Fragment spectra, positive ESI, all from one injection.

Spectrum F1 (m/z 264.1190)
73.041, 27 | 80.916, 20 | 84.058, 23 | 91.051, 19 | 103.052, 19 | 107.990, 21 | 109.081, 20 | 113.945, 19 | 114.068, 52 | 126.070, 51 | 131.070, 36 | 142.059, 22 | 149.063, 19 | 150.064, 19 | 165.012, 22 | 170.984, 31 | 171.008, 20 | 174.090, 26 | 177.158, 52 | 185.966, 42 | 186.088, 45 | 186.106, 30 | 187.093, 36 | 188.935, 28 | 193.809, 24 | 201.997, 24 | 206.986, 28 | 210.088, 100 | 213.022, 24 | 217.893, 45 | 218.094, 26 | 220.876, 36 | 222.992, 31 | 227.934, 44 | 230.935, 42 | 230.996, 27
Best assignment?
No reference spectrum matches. Formula: undetermined. Losses from the precursor: 3 H2O to 210.088, C6H12O6 to 84.058. Elutes at 482 s. CE 15.

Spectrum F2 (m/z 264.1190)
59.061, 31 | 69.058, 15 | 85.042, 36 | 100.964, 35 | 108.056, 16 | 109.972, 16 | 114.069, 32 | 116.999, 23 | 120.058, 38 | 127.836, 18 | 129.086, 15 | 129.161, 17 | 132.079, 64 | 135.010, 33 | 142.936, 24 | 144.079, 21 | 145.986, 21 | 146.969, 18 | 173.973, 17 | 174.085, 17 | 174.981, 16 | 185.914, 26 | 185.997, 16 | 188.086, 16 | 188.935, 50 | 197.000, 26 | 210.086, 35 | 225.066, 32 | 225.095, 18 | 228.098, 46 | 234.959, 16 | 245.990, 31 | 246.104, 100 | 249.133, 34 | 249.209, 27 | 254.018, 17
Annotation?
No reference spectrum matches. Formula: undetermined. Losses from the precursor: C5H8O4 to 132.079. Small ions: 59.061 C2H7N2+. Elutes at 459 s. CE 15.

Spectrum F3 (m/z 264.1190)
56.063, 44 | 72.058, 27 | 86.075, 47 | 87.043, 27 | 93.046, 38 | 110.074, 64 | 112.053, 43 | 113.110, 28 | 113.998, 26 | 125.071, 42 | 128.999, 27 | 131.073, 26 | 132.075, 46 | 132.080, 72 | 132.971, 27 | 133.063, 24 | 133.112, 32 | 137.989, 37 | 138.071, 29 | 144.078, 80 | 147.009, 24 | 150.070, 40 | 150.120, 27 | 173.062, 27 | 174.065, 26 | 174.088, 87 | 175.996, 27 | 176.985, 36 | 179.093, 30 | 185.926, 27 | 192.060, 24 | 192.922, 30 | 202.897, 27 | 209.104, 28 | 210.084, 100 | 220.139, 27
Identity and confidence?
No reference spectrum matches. Formula: undetermined. Small ions: 125.071 C6H9N2O+. Elutes at 447 s. CE 15.

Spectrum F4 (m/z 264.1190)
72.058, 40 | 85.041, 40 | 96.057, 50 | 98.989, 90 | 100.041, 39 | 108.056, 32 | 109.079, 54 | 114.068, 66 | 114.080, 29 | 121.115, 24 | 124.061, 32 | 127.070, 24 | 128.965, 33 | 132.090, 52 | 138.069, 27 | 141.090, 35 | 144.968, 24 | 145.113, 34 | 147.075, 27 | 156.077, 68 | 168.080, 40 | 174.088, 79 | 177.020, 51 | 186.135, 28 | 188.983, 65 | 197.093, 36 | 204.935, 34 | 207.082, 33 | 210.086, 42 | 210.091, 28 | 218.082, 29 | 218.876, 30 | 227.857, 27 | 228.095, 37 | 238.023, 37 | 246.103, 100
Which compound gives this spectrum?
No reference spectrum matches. Formula: undetermined. Small ions: 147.075 C5H11N2O3+. Elutes at 491 s. CE 15.

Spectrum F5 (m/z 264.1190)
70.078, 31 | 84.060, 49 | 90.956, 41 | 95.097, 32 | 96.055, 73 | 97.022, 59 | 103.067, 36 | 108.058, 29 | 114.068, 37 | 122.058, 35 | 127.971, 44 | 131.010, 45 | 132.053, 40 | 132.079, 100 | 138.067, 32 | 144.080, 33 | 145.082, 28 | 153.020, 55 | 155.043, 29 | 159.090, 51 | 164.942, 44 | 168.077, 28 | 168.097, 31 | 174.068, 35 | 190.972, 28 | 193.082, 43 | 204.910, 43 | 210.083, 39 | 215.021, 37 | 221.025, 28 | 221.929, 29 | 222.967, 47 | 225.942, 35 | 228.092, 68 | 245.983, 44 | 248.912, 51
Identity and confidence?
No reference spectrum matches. Formula: undetermined. Losses from the precursor: C5H8O4 to 132.079. Small ions: 159.090 C10H11N2+, 96.055 C4H6N3+. Possible markers: 159.090 (tryptophan immonium). Elutes at 449 s. CE 15.

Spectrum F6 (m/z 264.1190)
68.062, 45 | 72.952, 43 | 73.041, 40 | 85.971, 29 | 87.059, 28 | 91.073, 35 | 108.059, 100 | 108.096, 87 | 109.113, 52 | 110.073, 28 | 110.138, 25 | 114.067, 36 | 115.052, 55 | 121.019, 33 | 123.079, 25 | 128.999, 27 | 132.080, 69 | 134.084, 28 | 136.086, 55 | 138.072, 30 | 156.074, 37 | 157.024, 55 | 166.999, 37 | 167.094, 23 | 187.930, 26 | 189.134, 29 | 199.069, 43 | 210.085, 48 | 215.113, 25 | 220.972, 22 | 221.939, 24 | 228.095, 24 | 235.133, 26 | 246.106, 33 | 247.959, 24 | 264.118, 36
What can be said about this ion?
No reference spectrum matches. Formula: undetermined. Elutes at 457 s. CE 15.

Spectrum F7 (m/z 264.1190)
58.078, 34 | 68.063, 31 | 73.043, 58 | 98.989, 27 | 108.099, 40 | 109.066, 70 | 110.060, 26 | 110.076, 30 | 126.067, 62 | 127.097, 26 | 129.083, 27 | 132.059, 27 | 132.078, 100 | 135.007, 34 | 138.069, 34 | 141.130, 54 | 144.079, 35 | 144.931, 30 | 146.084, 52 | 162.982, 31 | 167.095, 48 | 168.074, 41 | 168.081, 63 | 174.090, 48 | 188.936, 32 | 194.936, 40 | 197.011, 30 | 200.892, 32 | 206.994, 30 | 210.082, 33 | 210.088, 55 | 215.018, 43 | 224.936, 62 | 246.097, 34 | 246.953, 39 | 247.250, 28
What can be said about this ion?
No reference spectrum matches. Formula: undetermined. Losses from the precursor: 3 H2O to 210.088, C5H8O4 to 132.078. Small ions: 110.060 C6H8NO+. Elutes at 466 s. CE 15.

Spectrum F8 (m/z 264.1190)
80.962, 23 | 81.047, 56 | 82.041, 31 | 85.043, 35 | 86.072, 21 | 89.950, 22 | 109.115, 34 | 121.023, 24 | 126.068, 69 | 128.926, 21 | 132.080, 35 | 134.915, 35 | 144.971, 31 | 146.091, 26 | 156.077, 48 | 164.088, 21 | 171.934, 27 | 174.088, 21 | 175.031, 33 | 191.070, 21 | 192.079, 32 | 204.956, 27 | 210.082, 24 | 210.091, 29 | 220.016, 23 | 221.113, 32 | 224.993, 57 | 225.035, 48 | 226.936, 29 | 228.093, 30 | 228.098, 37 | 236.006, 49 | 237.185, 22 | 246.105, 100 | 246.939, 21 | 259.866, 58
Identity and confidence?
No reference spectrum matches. Formula: undetermined. Losses from the precursor: 2 H2O to 228.098. Elutes at 476 s. CE 15.

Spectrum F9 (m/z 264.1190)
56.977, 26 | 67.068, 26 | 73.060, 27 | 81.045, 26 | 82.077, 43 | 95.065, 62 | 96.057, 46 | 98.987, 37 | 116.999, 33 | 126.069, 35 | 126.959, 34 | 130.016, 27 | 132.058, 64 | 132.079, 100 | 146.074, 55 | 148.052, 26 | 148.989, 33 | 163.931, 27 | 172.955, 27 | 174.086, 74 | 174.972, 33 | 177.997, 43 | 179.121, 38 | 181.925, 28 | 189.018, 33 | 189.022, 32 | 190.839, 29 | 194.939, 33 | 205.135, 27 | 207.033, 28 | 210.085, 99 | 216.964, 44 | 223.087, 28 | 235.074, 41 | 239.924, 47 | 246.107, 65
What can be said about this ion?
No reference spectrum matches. Formula: undetermined. Losses from the precursor: C5H8O4 to 132.079. Small ions: 174.086 C6H12N3O3+, 81.045 C4H5N2+. Elutes at 485 s. CE 15.

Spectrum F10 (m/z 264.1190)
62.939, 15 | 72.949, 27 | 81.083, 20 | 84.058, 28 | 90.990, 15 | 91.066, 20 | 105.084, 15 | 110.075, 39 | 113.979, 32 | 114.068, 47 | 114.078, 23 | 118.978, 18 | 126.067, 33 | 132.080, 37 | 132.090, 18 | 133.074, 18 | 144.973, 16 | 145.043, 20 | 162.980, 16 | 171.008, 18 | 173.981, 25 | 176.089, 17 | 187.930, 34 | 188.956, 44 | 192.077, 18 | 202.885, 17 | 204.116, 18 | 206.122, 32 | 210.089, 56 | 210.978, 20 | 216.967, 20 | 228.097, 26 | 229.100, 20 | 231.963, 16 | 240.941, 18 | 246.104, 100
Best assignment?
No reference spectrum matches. Formula: undetermined. Losses from the precursor: 3 H2O to 210.089, C6H12O6 to 84.058. Elutes at 472 s. CE 15.

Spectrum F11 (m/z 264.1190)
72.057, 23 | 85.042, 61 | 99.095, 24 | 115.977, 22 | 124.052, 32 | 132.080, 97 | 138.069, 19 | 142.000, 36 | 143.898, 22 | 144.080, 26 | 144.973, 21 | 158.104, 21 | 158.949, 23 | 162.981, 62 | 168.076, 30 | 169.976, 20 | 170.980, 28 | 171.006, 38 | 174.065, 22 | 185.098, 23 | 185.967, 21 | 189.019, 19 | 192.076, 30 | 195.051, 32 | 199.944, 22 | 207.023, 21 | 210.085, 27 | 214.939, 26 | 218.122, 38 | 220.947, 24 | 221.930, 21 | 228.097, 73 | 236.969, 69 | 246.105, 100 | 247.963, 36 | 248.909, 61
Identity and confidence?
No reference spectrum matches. Formula: undetermined. Elutes at 474 s. CE 15.

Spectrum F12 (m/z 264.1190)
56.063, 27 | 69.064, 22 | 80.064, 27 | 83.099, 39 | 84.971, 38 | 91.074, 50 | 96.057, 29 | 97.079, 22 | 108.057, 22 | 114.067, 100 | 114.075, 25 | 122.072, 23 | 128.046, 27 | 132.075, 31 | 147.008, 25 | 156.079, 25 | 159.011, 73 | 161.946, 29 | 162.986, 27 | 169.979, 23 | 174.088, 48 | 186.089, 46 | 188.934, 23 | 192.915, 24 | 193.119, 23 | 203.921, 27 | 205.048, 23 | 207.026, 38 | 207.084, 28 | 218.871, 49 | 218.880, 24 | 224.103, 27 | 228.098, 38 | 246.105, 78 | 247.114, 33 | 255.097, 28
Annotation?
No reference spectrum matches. Formula: undetermined. Losses from the precursor: 2 H2O to 228.098, C3H9N to 205.048. Elutes at 495 s. CE 15.

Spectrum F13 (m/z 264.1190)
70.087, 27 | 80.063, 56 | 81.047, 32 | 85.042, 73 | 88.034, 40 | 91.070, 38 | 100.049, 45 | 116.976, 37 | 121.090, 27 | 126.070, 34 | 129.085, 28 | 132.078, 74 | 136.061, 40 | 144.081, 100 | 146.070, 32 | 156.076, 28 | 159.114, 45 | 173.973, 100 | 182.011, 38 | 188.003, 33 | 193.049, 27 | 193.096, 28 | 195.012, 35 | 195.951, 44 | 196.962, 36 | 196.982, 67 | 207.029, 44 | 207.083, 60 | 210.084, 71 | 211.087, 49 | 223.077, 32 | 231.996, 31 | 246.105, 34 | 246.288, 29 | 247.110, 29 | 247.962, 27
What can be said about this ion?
Ion formula probably C14H18NO4+. This spectrum alone may not be enough to confirm it. Much of the strong signal is not assigned to this ion. Elutes at 493 s. CE 15.

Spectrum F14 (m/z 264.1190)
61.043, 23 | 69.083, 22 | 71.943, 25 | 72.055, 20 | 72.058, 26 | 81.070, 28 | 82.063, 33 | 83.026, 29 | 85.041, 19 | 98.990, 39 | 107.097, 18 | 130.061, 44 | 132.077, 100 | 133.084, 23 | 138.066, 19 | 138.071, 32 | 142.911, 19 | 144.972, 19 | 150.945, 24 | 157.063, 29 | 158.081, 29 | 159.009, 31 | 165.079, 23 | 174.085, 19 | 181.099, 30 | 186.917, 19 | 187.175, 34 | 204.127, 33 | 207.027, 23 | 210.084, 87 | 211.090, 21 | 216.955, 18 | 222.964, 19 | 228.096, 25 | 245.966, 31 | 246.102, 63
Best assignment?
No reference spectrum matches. Formula: undetermined. Losses from the precursor: C5H8O4 to 132.077. Small ions: 158.081 C7H12NO3+, 81.070 C6H9+, 72.055 C2H6N3+. Elutes at 462 s. CE 15.

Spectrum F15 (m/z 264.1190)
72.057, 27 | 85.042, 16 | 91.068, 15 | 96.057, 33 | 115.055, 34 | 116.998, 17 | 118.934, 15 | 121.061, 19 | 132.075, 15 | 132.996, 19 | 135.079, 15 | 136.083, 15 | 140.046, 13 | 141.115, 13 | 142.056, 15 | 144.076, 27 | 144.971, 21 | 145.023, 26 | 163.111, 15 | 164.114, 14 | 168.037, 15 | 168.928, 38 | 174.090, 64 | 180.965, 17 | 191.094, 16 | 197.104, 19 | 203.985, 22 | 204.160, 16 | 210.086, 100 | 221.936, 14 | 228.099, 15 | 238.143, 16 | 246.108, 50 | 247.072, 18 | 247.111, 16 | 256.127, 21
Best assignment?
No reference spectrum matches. Formula: undetermined. Losses from the precursor: 2 H2O to 228.099, C5H7NO3 to 135.079. Small ions: 144.076 C5H10N3O2+, 115.055 C9H7+. Elutes at 451 s. CE 15.

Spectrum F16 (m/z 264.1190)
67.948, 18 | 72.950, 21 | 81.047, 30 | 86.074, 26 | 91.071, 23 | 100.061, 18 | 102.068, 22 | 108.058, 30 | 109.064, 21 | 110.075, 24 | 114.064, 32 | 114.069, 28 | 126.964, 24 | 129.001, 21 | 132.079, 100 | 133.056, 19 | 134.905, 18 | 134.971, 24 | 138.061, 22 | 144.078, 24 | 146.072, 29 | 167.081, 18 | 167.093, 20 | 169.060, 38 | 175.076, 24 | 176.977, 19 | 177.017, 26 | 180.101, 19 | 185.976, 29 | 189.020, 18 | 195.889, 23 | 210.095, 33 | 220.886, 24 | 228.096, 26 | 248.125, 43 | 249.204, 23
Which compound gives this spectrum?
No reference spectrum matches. Formula: undetermined. Losses from the precursor: C5H8O4 to 132.079, C6H10O5 to 102.068. Elutes at 478 s. CE 15.

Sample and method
MS platform: Waters SYNAPT G2-S
